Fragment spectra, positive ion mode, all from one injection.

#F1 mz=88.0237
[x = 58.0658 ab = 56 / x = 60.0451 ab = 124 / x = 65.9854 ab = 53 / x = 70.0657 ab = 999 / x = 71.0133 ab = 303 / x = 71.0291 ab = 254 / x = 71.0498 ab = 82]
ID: Unknown. tR 5.5 min.

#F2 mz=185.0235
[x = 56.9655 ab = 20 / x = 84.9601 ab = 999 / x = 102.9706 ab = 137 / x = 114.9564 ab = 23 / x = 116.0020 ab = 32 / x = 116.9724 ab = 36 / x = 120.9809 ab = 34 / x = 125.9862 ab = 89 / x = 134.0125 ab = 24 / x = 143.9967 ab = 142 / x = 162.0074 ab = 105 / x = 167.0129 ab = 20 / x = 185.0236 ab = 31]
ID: Probably not a sample metabolite as such: calcium adduct ion, CaC5H9N2O3+. Confidence 0.93. tR 5.5 min.

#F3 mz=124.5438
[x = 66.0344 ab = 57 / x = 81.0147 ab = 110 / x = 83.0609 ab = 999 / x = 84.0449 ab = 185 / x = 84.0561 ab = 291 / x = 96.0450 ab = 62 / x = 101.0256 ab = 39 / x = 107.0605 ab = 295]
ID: Not annotated. tR 5.5 min.

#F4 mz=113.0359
[x = 60.9583 ab = 11 / x = 67.0550 ab = 13 / x = 68.0502 ab = 16 / x = 69.0340 ab = 275 / x = 70.0293 ab = 438 assignment = C3H4NO+ loss of HNCO / x = 71.0496 ab = 12 / x = 86.0605 ab = 16 / x = 95.0244 ab = 17 / x = 96.0083 ab = 233 assignment = C4H2NO2+ loss of NH3 / x = 99.0061 ab = 14 / x = 113.0347 ab = 999 assignment = precursor]
ID: [M+H]+ of C4H4N2O2; best candidate, uncertain: Uracil, O=c1cc[nH]c(=O)[nH]1. Confidence 0.52. tR 5.6 min.
Possible structures for C4H4N2O2 [M+H]+ (probability): Uracil, O=c1cc[nH]c(=O)[nH]1 (52%); not listed (48%)

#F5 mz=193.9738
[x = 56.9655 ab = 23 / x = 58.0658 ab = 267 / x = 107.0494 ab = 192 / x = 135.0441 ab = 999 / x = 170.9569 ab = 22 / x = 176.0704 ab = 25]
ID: No confident match or formula. tR 5.6 min.

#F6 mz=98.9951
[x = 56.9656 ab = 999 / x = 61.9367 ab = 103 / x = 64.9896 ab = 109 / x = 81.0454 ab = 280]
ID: Likely inorganic or metal-containing ion. Confidence 0.65. tR 5.6 min.

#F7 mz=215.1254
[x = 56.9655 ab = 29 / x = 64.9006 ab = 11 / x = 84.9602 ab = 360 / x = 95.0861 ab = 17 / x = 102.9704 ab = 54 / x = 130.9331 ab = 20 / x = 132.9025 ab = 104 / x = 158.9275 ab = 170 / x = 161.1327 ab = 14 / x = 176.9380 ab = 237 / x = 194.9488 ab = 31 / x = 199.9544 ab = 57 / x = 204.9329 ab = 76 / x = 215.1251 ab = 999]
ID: Likely inorganic or metal-containing ion. Confidence 0.80. tR 5.6 min.

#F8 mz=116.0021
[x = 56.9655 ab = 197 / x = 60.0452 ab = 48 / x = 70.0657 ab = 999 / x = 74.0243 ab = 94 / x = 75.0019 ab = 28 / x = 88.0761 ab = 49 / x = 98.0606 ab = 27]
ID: Not annotated. tR 5.6 min.

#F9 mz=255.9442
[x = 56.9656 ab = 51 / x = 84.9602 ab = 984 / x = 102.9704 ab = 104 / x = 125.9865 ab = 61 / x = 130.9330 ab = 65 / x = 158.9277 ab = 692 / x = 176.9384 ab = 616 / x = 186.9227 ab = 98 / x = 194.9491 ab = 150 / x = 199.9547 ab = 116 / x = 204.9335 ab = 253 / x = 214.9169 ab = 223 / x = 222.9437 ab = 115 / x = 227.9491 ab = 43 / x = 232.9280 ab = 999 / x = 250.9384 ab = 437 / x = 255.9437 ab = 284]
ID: Likely inorganic or metal-containing ion. Confidence 0.80. tR 5.6 min.

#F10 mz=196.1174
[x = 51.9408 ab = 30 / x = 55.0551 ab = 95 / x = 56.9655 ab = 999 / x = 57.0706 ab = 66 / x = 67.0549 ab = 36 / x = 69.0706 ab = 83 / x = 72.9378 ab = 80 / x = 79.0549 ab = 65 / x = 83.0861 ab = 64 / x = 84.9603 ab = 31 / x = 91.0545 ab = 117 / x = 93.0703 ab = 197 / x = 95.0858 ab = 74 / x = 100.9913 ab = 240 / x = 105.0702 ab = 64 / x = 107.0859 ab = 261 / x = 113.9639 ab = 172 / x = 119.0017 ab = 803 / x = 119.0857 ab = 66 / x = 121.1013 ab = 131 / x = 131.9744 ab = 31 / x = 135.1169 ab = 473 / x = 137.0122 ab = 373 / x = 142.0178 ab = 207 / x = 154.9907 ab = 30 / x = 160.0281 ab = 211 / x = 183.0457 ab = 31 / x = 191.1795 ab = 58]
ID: Tentative composition C7H18NO5+. This spectrum alone may not be enough to confirm it. Much of the strong signal is not assigned to this ion. tR 5.6 min.

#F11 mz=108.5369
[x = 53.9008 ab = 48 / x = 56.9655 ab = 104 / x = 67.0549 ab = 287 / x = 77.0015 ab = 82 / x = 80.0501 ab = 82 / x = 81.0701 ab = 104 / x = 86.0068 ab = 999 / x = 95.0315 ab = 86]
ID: Unassigned. tR 5.6 min.

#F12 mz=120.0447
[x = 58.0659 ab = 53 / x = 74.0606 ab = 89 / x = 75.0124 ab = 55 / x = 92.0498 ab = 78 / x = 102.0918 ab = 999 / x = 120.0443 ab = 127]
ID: By mass alone: 92.0498 C6H6N+, 58.0659 C3H8N+. tR 5.7 min.

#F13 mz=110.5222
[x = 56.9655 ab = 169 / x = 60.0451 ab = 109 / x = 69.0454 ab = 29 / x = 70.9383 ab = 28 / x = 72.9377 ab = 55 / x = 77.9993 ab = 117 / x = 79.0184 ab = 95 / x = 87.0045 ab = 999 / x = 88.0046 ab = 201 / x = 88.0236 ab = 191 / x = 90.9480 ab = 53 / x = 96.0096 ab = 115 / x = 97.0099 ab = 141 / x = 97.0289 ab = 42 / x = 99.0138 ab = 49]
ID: No annotation. tR 5.7 min.

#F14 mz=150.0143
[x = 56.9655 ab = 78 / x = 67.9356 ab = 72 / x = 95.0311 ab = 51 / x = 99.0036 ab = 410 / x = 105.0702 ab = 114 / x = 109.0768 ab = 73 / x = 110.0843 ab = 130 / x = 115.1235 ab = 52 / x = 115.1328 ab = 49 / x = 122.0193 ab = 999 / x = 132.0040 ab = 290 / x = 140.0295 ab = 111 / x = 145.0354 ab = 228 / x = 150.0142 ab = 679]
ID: Mass differences fit H2O to 132.0040, CO to 122.0193. tR 5.7 min.

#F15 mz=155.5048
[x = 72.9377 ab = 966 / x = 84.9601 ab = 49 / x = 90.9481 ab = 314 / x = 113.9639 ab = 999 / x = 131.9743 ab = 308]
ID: Likely inorganic or metal-containing ion. Confidence 0.80. tR 5.7 min.

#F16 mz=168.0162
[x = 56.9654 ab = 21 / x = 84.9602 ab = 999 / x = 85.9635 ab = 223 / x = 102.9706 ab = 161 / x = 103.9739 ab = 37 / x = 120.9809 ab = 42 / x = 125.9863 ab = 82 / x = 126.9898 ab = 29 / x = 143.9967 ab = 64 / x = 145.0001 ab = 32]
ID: Likely inorganic or metal-containing ion. Confidence 0.80. tR 5.8 min.

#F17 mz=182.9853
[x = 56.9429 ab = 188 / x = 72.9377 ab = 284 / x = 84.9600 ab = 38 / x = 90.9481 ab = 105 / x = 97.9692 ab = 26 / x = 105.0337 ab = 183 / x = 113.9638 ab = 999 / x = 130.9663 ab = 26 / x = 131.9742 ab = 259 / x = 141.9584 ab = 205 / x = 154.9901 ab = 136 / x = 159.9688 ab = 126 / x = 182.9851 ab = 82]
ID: Likely inorganic or metal-containing ion. Confidence 0.80. tR 5.8 min.

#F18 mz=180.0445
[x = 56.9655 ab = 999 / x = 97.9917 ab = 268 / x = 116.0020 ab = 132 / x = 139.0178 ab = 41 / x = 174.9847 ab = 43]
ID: Probably not a sample metabolite as such: calcium adduct ion, CaC6H10N3O+. Confidence 0.59. tR 5.8 min.

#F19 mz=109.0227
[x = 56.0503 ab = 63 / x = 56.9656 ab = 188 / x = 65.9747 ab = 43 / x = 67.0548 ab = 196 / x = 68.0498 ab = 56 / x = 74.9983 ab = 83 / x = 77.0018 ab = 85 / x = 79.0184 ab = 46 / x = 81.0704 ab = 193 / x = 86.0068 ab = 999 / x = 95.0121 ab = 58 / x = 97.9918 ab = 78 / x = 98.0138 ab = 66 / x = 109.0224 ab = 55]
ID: No confident match or formula. tR 5.8 min.

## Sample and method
Mass spectrometer: Q Exactive Plus
State: CA
Material: backyard soil
Method: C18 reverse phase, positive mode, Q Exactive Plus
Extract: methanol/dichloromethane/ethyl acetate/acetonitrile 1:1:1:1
Setting: city: Rancho Cordova
Title: Universtiy of Oklahoma USA soils 2019
